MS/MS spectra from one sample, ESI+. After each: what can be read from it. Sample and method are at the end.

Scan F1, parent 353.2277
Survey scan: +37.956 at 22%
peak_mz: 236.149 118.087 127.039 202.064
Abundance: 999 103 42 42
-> Fragments with one fitting formula: 118.087 C5H12NO2+. Formula candidates: C15H33N2O7+ (score 0.08, explains 61%). Observed at 5.2 min.

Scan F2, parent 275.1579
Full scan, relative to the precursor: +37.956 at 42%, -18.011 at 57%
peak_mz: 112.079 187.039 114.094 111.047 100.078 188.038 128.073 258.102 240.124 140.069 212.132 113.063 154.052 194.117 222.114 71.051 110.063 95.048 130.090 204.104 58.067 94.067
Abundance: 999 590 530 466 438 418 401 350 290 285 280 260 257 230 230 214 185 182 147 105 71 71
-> Precursor loses H2O + NH3 to 240.124. Fragments with one fitting formula: 100.078 C5H10NO+, 94.067 C6H8N+, 71.051 C4H7O+, 58.067 C3H8N+. Observed at 5.2 min.

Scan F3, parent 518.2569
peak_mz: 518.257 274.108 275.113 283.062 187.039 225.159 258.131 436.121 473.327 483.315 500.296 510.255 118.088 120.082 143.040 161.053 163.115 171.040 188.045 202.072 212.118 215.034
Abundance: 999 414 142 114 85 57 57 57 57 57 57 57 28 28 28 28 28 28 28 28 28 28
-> Fragments with one fitting formula: 171.040 C6H7N2O4+, 120.082 C8H10N+, 118.088 C5H12NO2+. Formula candidates: C24H40NO11+ (score 0.16, explains 46%). Observed at 5.2 min.

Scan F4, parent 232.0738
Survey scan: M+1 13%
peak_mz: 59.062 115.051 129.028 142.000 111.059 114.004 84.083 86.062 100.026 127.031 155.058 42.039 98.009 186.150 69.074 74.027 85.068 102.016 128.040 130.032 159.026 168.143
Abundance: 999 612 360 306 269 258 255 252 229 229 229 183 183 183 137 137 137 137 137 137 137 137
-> Fragments with one fitting formula: 86.062 C4H8NO+, 84.083 C5H10N+. Observed at 5.1 min.

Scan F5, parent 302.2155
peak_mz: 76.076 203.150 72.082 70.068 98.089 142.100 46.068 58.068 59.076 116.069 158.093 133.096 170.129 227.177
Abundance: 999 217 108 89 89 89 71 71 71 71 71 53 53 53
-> Fragments with one fitting formula: 76.076 C3H10NO+, 72.082 C4H10N+. Observed at 5.2 min.

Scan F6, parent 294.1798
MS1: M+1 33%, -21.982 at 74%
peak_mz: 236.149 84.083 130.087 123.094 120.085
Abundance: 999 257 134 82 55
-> Fragments with one fitting formula: 123.094 C7H11N2+, 84.083 C5H10N+. Observed at 5.2 min.

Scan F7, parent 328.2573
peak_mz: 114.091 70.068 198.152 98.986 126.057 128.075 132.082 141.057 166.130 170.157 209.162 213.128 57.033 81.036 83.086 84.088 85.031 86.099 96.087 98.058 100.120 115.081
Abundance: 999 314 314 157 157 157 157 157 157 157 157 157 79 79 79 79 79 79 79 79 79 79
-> Fragments with one fitting formula: 86.099 C5H12N+, 83.086 C6H11+, 57.033 C3H5O+. Observed at 5.2 min.

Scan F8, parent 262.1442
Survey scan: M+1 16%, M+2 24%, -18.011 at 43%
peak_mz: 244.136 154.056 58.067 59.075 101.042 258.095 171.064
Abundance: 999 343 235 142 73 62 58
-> Best ion formula, uncertain: C15H20NO3+. Confidence 0.51. Observed at 5.2 min.
Annotated peaks: 58.067 = C3H8N+ | 244.136 = C15H18NO2+

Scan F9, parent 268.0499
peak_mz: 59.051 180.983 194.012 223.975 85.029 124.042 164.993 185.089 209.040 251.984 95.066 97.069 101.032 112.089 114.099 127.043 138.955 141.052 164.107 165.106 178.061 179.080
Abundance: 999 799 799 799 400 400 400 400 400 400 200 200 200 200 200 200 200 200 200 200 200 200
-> Fragments with one fitting formula: 59.051 C3H7O+. Observed at 5.1 min.

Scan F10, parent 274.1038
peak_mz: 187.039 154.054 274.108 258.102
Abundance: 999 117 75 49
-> [M+K]+ of C10H21NO5, probably C[N+](C)(C)C(CCOCC(O)CO)C(=O)[O-]. Another ion of the same compound would help confirm this. Confidence 0.71. Observed at 5.1 min.
Annotated peaks: 187.039 = C6H12KO4+ | 274.108 = precursor

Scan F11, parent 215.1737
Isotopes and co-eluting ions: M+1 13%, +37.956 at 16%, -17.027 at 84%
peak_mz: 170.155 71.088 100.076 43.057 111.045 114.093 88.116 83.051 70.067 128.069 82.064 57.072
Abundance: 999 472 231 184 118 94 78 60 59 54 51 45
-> [M+H]+ of C11H22N2O2; a weak lead is N'-pentylhexanediamide, CCCCCNC(=O)CCCCC(N)=O or something close to it. Class: Fatty Acyls. Confidence 0.52. Observed at 5.1 min.
Ranked candidates for C11H22N2O2 [M+H]+: N'-pentylhexanediamide, CCCCCNC(=O)CCCCC(N)=O 0.44 | not listed 0.56
Annotated peaks: 70.067 = C4H8N+ | 82.064 = C5H8N+ | 83.051 = C5H7O+ | 100.076 = C5H10NO+ | 111.045 = C6H7O2+ | 114.093 = C6H12NO+ | 170.155 = C10H20NO+

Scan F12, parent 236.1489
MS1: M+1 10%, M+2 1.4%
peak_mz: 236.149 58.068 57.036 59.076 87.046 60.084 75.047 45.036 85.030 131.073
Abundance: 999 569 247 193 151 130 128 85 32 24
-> Best ion formula, uncertain: C10H22NO5+. The call may need more than this one scan. Much of the strong signal is not assigned to this ion. Observed at 5.2 min.

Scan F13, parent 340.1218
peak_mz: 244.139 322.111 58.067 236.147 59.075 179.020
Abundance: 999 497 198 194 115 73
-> Fragments with one fitting formula: 58.067 C3H8N+. Formula candidates: C16H22NO5S+ (score 0.16, explains 78%). Observed at 5.2 min.

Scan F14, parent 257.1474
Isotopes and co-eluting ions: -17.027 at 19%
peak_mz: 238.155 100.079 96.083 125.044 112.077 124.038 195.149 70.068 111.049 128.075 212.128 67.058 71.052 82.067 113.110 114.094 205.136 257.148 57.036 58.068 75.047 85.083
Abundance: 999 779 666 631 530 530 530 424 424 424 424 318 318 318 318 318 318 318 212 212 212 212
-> Precursor loses CH3NO to 212.128. Observed at 5.1 min.

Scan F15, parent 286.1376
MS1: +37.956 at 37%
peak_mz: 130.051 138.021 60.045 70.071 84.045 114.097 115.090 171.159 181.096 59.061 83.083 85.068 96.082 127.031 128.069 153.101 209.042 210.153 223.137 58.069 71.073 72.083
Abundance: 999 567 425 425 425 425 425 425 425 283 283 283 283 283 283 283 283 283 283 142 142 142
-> Fragments with one fitting formula: 96.082 C6H10N+, 84.045 C4H6NO+, 72.083 C4H10N+, 60.045 C2H6NO+, 59.061 C2H7N2+. Observed at 5.1 min.

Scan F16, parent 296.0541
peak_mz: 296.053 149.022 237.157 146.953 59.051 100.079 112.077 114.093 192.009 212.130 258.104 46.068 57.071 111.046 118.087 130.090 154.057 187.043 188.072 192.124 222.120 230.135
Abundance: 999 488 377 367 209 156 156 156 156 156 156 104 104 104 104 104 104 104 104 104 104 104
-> Fragments with one fitting formula: 118.087 C5H12NO2+, 59.051 C3H7O+, 57.071 C4H9+. Observed at 5.2 min.

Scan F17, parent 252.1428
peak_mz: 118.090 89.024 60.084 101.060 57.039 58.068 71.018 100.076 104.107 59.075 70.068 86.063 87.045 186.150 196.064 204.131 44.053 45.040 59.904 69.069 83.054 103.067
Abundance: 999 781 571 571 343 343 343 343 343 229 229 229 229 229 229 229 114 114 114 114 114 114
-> Fragments with one fitting formula: 104.107 C5H14NO+, 89.024 C3H5O3+, 87.045 C4H7O2+, 69.069 C5H9+. Observed at 5.2 min.

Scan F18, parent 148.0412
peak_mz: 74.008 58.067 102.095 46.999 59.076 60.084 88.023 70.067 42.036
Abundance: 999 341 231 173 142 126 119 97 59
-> Fragments with one fitting formula: 70.067 C4H8N+. Observed at 5.1 min.

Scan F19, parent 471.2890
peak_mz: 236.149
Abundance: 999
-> Tentatively C[N+](C)(C)C(CCOCC(O)CO)C(=O)[O-] (C10H21NO5, [2M+H]+). Another ion of the same compound would help confirm this. Confidence 0.69. Observed at 5.2 min.
Annotated peaks: 236.149 = C10H22NO5+

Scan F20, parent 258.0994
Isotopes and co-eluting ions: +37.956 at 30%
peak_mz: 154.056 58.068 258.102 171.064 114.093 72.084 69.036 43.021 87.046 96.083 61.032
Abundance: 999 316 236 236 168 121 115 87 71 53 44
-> Best ion formula, uncertain: C8H20NO6S+. Confidence 0.81. Observed at 5.1 min.
Ranked candidates for C8H20NO6S [M]+: C[N+](C)(CCS(=O)(=O)O)CC(O)C(O)CO (in silico) 0.15 | not listed 0.85
Annotated peaks: 96.083 = C6H10N+ | 114.093 = C6H12NO+ | 154.056 = C4H12NO3S+ | 258.102 = precursor

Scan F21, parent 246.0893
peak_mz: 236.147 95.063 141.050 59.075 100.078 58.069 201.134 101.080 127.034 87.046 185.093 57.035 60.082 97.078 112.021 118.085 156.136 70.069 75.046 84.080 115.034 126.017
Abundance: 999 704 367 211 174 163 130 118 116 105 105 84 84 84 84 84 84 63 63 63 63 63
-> Fragments with one fitting formula: 100.078 C5H10NO+, 97.078 C5H9N2+, 84.080 C5H10N+, 60.082 C3H10N+, 57.035 C3H5O+. Observed at 5.1 min.

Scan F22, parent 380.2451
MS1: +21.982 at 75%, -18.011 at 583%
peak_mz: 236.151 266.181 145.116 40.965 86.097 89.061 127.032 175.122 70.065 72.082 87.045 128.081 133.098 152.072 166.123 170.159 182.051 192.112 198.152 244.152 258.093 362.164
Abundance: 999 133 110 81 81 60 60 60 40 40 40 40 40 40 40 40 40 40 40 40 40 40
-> Fragments with one fitting formula: 89.061 C4H9O2+, 86.097 C5H12N+. Formula candidates: C18H38NO5S+ (score 0.27, explains 66%). Observed at 5.2 min.

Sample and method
Organism: Haliotis discus hannai
Instrument: ABI Sciex 5600 TripleTOF
This injection: material: hepatopancreas; method: positive ion mode, HILIC; acclimation: 30 °C for 62 days; treatment: 31 °C acute heat for 3 hours; heat exposure: group H exposure to 31°C for 3hours; chromatography: HILIC; Acquity UPLC BEH Amide (100 x 2.1mm, 1.7µm)
Dataset: Metabolomics Adaptation of Juvenile Pacific Abalone Haliotis discus hannai to Heat Stress
Repository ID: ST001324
